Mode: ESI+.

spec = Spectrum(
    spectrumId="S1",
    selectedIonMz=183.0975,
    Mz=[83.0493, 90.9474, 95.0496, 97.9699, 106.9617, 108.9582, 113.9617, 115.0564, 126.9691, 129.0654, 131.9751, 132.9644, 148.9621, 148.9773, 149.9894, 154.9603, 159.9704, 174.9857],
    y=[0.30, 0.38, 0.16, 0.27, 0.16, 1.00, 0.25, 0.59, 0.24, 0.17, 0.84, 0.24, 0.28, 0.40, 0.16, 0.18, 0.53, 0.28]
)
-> Neutral losses: 3 H2O to 129.0654. Elutes at 86 s.

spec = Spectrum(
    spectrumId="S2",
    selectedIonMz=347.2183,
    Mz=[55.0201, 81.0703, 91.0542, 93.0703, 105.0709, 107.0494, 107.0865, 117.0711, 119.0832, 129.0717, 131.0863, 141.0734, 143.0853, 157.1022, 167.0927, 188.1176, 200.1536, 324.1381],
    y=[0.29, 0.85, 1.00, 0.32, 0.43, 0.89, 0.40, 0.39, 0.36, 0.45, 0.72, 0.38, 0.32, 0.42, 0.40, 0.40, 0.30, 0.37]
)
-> By mass alone: 143.0853 C11H11+, 131.0863 C10H11+, 107.0494 C7H7O+, 93.0703 C7H9+, 91.0542 C7H7+, 81.0703 C6H9+. Often a marker: 91.0542 (benzyl or tropylium); isomers are possible. Elutes at 470 s.

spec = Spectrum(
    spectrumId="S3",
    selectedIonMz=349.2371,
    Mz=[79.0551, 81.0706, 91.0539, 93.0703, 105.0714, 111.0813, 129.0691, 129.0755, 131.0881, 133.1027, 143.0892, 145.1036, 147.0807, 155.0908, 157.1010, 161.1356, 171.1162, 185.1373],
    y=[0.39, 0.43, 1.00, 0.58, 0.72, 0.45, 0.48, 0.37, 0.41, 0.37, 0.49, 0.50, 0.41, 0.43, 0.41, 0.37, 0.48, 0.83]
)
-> Ion formula C21H33O4+; adduct and structure open. Some main peaks are unassigned, so the spectrum may be mixed. Elutes at 466 s.

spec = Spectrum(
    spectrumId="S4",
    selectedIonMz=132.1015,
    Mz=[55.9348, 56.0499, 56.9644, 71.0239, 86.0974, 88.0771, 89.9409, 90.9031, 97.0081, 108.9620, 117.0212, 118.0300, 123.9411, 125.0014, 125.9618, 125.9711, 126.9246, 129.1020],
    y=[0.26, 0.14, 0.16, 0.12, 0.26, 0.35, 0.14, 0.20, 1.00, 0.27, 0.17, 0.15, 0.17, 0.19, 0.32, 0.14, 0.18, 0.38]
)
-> Ion formula C6H14NO2+; adduct and structure open. Some main peaks are unassigned, so the spectrum may be mixed. Elutes at 220 s.

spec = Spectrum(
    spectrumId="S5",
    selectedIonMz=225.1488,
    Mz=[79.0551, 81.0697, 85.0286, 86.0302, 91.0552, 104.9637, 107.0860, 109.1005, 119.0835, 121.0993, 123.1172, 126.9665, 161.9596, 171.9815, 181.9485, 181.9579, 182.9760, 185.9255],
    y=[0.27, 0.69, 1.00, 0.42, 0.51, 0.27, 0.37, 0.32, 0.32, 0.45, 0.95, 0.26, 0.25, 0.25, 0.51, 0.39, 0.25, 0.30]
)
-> Ion formula C13H21O3+; adduct and structure open. Some main peaks are unassigned, so the spectrum may be mixed. Elutes at 349 s.

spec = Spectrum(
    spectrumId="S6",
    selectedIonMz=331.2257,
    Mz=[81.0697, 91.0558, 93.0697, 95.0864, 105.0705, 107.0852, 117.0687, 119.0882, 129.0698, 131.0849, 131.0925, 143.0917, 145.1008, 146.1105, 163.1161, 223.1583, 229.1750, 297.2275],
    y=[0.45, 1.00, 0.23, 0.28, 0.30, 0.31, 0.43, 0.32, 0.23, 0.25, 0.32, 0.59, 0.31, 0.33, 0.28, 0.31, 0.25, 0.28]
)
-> Ion formula C21H31O3+; adduct and structure open. Some main peaks are unassigned, so the spectrum may be mixed. Elutes at 446 s.

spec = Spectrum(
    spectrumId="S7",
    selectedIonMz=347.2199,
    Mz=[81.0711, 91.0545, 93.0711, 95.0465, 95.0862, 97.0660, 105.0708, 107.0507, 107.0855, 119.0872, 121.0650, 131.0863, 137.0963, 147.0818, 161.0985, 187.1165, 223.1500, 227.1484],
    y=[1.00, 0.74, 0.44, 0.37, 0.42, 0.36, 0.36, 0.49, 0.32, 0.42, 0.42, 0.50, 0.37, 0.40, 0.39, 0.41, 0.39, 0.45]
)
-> Ion formula C21H31O4+; adduct and structure open. Elutes at 443 s.

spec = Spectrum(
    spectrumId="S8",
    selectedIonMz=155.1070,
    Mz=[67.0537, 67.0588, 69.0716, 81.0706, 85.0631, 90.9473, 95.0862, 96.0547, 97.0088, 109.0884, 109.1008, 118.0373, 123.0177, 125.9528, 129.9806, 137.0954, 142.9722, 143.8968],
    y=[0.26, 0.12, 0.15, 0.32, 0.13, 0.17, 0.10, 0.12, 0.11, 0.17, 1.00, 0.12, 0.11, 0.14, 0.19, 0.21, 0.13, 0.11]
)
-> Likely formula C9H14O2 ([M+H]+, ion C9H15O2+). Elutes at 460 s.
Annotated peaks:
67.0537 C5H7+ (C4H8O2 lost)
81.0706 C6H9+ (C3H6O2 lost)
95.0862 C7H11+ (C2H4O2 lost)
109.1008 C8H13+ (CH2O2 lost)
137.0954 C9H13O+ (H2O lost)

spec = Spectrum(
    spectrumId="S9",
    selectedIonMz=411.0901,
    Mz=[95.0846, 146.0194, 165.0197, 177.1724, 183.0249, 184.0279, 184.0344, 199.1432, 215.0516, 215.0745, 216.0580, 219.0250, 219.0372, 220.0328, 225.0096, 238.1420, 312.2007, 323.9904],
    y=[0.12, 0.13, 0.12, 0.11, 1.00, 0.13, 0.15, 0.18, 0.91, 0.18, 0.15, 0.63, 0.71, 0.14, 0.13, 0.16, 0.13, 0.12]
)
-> Ranked ion formulas (unconfirmed): C12H20N4O10P+ (score 0.30, explains 82%). By mass alone: 95.0846 C7H11+. Elutes at 347 s.

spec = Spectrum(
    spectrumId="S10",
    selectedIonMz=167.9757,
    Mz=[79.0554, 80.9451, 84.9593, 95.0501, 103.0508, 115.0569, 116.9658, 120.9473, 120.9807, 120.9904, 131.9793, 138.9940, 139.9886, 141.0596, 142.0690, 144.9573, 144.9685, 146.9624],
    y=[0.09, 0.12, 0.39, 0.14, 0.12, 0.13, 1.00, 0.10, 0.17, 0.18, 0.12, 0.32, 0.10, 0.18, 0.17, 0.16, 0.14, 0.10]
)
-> Unassigned. Elutes at 138 s.

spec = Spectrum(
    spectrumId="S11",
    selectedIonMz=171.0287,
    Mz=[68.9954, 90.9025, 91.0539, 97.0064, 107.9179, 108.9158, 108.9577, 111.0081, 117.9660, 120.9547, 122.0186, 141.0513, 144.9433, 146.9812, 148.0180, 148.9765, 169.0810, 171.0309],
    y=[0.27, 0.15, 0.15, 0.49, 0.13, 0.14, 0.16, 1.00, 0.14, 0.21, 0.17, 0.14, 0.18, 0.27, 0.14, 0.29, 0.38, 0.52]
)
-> Neutral losses: C2H4O2 to 111.0081. By mass alone: 111.0081 C5H3O3+. Elutes at 182 s.

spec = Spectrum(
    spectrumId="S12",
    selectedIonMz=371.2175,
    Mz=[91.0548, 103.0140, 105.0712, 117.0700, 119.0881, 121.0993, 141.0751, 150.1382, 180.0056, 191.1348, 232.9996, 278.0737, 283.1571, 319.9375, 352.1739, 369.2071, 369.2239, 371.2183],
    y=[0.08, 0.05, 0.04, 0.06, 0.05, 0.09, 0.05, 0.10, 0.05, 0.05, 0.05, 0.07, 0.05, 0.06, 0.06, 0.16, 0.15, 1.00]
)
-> Tentative composition C21H32NaO4+. A better scan would help confirm this. Elutes at 480 s.

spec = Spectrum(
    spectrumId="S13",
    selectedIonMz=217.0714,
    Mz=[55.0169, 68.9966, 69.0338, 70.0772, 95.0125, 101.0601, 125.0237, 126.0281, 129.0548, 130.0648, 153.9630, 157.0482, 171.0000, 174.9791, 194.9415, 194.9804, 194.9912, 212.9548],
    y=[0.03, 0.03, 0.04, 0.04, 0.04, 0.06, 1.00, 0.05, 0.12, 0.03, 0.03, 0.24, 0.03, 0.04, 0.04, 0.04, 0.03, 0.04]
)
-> Tentative composition C9H13O6+. A better scan would help confirm this. Elutes at 385 s.
Annotated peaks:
95.0125 C5H3O2+
101.0601 C5H9O2+
125.0237 C6H5O3+ (C3H8O3 lost)
129.0548 C6H9O3+ (C3H4O3 lost)

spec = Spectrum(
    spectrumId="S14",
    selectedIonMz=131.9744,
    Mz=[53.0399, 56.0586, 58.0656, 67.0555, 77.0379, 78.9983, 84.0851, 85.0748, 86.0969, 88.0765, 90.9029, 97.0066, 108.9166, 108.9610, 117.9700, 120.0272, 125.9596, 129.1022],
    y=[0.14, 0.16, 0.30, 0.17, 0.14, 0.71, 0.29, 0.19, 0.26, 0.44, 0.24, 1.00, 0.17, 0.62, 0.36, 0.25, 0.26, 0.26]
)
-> Unassigned. Elutes at 76 s.

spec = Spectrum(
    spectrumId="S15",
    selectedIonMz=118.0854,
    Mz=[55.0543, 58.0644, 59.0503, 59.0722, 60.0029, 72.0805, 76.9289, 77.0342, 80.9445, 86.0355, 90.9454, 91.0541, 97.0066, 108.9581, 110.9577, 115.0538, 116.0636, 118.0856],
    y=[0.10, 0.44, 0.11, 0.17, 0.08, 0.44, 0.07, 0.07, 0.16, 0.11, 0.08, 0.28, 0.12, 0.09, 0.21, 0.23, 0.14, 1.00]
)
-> Ion formula C5H12NO2+; adduct and structure open. A better scan would help confirm this. Elutes at 464 s.

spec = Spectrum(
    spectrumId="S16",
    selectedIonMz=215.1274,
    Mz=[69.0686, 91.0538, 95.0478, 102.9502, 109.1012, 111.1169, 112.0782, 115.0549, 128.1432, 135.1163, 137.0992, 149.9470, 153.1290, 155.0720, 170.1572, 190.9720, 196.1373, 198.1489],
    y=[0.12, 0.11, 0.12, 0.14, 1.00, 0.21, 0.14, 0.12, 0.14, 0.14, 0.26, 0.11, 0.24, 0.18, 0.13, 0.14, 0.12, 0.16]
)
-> Likely formula C11H18O4 ([M+H]+, ion C11H19O4+). Some main peaks are unassigned, so the spectrum may be mixed. Elutes at 418 s.

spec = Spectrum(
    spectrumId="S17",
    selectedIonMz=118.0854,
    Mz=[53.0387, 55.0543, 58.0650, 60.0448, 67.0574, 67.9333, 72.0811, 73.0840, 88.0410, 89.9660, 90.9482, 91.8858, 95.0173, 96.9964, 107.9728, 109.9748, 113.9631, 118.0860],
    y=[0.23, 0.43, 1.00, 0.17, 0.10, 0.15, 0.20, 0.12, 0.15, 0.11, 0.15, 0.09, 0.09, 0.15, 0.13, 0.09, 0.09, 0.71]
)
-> Tentative composition C5H12NO2+. Class: Carboxylic acids and derivatives. Elutes at 393 s.
Annotated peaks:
53.0387 C4H5+ (CH7NO2 lost)
55.0543 C4H7+ (CH5NO2 lost)
58.0650 C3H8N+ (C2H4O2 lost)
60.0448 C2H6NO+ (C3H6O lost)
72.0811 C4H10N+ (CH2O2 lost)
118.0860 C5H12NO2+ precursor

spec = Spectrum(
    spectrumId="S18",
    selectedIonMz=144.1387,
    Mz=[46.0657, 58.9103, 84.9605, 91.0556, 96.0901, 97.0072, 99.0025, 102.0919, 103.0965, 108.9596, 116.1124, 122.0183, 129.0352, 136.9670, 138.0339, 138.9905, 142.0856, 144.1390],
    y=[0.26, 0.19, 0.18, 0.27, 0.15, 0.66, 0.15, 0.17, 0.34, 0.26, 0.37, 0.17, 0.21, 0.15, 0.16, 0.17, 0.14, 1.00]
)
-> Neutral losses: C3H6 to 102.0919. By mass alone: 102.0919 C5H12NO+, 46.0657 C2H8N+. Elutes at 430 s.

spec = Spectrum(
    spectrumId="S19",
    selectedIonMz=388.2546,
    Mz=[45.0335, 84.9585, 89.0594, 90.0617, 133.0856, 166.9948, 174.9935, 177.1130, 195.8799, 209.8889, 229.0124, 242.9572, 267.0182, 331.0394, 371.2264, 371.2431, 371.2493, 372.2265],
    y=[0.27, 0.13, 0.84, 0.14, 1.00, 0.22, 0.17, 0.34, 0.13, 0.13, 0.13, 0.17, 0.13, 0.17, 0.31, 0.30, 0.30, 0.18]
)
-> [M+NH4]+ of C16H34O9; probably Octaethylene glycol, OCCOCCOCCOCCOCCOCCOCCOCCO or a near isomer. Elutes at 340 s.

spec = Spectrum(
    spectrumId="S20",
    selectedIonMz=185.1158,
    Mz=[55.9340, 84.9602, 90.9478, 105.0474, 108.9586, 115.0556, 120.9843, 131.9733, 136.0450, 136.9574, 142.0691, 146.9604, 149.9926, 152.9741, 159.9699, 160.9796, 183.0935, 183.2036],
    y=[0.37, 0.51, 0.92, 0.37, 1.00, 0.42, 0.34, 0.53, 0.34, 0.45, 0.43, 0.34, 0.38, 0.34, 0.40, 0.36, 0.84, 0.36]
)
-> Unknown. Elutes at 369 s.

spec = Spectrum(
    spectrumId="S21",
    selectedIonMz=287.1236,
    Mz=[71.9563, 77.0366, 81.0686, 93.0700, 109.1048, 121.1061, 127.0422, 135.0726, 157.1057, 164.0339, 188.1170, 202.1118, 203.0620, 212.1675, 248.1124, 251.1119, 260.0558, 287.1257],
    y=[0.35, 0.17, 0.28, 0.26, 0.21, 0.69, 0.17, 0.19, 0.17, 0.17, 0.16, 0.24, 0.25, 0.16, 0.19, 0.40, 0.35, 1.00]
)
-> By mass alone: 93.0700 C7H9+. Elutes at 426 s.

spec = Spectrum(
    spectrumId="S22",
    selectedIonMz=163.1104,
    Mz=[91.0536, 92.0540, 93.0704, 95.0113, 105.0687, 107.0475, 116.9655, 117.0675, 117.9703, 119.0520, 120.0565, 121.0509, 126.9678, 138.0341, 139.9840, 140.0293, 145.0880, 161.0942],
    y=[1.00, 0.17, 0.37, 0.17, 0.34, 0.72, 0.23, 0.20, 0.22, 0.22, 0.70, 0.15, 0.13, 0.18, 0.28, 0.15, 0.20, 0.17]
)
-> Neutral losses: C4H8 to 107.0475. By mass alone: 93.0704 C7H9+, 91.0536 C7H7+. Often a marker: 91.0536 (benzyl or tropylium); isomers are possible. Elutes at 475 s.

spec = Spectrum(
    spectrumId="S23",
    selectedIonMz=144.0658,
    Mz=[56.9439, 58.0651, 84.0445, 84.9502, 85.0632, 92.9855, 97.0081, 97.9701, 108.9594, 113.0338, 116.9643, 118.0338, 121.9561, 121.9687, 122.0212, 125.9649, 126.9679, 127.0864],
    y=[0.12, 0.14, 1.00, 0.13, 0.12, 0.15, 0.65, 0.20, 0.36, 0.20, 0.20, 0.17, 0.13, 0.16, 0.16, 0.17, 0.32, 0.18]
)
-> Tentative composition C6H10NO3+. This spectrum alone may not be enough to confirm it. Some main peaks are unassigned, so the spectrum may be mixed. Elutes at 72 s.

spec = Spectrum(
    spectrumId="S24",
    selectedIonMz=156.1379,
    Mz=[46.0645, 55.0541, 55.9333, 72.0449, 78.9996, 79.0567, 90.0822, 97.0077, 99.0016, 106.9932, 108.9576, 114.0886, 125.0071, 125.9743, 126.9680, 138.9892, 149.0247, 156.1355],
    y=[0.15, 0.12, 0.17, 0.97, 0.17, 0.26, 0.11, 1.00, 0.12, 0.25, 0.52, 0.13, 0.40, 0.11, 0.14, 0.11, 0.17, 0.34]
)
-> Tentative composition C9H18NO+. Some main peaks are unassigned, so the spectrum may be mixed. Elutes at 442 s.

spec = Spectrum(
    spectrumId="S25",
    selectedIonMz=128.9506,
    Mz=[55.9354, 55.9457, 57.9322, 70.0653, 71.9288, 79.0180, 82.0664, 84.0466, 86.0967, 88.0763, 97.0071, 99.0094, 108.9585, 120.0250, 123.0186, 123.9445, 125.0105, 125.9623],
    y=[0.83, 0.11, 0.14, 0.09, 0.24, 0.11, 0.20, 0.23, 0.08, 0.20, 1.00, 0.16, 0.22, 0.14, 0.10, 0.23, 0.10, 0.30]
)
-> Tentative composition C2H3Cl2O2+. A better scan would help confirm this. Some main peaks are unassigned, so the spectrum may be mixed. Elutes at 73 s.

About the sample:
Source: Dictyotales
Instrument: UHPLC-ESI-MS qTof
Preparation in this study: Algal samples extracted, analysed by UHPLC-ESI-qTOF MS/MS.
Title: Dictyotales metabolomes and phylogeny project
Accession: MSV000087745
